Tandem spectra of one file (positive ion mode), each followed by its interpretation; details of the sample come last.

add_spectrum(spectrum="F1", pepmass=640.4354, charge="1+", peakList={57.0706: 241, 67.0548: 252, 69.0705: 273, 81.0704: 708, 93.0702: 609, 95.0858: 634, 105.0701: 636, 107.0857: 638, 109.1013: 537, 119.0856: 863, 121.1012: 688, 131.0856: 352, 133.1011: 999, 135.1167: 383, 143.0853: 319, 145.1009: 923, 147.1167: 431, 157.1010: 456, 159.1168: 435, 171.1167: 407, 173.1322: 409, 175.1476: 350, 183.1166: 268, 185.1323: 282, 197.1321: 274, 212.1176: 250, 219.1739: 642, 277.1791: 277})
Main product ions: 145.1009 C11H13+, 133.1011 C10H13+, 119.0856 C9H11+. Tentative composition C42H58NO4+. Eluted at 3587 s.

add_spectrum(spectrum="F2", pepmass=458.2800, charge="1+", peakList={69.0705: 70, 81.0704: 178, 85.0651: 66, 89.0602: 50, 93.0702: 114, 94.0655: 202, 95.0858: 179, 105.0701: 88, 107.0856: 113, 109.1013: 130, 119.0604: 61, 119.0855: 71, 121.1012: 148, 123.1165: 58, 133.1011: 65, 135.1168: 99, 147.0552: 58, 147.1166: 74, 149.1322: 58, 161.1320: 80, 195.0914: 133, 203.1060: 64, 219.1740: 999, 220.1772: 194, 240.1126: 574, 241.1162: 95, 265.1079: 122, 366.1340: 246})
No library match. Formula: undetermined. Small ions: 95.0858 C7H11+, 94.0655 C6H8N+, 81.0704 C6H9+. Eluted at 3588 s.

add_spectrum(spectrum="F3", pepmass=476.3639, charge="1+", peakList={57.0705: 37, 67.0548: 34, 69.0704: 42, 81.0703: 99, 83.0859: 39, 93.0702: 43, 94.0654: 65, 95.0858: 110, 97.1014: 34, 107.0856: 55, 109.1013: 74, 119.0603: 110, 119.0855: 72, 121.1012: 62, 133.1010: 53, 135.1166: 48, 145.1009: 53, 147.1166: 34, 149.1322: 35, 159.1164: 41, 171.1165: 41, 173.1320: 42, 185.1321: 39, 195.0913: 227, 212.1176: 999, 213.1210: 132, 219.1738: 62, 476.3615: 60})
Fragments: 212.1176 C13H14N3+, 195.0913 C13H11N2+, 119.0603 C7H7N2+, 95.0858 C7H11+. Tentative composition C31H46N3O+. Eluted at 3591 s.

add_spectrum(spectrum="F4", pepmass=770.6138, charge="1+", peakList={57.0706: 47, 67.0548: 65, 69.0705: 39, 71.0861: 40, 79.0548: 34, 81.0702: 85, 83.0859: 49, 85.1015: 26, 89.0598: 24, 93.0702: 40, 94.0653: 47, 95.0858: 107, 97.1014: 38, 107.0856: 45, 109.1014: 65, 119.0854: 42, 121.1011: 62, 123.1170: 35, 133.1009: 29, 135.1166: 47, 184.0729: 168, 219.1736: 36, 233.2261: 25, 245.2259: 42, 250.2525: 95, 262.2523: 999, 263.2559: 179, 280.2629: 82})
C44H84NO9+; most likely C44H83NO9 as [M+H]+. No structure assigned. Eluted at 3584 s.

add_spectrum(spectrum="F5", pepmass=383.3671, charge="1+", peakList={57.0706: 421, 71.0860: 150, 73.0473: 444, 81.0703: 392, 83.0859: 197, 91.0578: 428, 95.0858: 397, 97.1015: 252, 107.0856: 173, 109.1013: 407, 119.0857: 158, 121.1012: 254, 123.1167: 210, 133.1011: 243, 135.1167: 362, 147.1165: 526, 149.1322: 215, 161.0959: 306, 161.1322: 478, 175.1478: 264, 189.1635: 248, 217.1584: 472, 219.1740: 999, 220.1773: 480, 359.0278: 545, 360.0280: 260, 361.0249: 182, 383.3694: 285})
Fragment formulas: 161.1322 C12H17+, 147.1165 C11H15+, 109.1013 C8H13+, 95.0858 C7H11+, 81.0703 C6H9+, 57.0706 C4H9+. Tentative composition C28H47+. Eluted at 3586 s.
Candidates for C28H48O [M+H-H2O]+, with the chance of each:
Campesterol, CC(C)C(C)CCC(C)C1CCC2C3CC=C4CC(O)CCC4(C)C3CCC12C (0.14)
something else (0.86)

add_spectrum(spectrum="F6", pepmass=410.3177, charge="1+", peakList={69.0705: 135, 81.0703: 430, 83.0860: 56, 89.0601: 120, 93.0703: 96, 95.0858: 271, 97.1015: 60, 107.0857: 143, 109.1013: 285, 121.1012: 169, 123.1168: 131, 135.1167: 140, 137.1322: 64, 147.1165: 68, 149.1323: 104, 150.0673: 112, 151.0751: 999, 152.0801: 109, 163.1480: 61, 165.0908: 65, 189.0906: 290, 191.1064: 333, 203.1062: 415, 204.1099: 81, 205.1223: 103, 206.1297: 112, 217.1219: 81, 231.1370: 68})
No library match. Formula: undetermined. Small ions: 109.1013 C8H13+, 95.0858 C7H11+, 81.0703 C6H9+. Eluted at 3582 s.

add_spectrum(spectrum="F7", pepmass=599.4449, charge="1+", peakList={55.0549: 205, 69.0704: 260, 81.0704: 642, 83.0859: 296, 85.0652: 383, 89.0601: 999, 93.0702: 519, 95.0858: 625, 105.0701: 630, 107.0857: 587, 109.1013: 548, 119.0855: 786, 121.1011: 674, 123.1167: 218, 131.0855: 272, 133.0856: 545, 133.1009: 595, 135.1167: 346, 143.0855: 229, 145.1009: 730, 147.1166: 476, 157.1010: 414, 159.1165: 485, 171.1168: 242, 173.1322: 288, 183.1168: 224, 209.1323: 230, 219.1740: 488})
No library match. Formula: undetermined. Small ions: 145.1009 C11H13+, 119.0855 C9H11+, 89.0601 C4H9O2+. Commonly read as 89.0601 (polyethylene glycol unit), though other structures fit. Eluted at 3587 s.

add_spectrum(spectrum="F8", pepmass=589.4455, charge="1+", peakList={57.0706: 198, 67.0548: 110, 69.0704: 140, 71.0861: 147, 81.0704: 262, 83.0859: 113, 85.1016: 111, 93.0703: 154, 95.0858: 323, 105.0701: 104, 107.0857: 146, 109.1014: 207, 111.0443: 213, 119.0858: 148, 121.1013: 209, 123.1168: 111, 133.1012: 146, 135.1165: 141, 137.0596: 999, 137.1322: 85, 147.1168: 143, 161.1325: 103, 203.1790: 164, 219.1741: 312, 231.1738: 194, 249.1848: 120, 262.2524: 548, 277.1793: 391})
Peaks explained: 277.1793 C17H25O3+, 137.0596 C8H9O2+. Tentative composition C36H61O6+. Eluted at 3595 s.

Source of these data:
Organism: Nelumbo nucifera
Instrument: Q Exactive
Study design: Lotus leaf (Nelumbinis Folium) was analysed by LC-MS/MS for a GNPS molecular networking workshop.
Method: Q Exactive
Material: leaf
Title: Workshop molecular network
Keywords: Lotus leaf (Nelumbinis Folium), GNPS
